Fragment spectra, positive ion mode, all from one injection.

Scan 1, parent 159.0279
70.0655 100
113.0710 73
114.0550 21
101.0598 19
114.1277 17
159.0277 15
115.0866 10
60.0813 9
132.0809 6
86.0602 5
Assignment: No confident match or formula. Observed at 0.4 min.

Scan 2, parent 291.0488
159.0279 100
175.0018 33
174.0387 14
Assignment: Formula candidates: C8H12N4O6P+ (88% of fragment height). Observed at 0.4 min.

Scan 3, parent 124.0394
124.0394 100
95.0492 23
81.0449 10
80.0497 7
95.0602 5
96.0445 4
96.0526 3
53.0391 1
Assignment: Ion formula C6H6NO2+; adduct and structure open. Observed at 0.4 min.

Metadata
Sample origin: Rattus
Acquired on: Q Exactive
Preparation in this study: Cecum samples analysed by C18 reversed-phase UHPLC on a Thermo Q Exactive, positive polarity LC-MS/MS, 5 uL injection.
Material: cecum
Method: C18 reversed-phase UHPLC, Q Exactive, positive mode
Dataset: SEED - Rat Cecum
MassIVE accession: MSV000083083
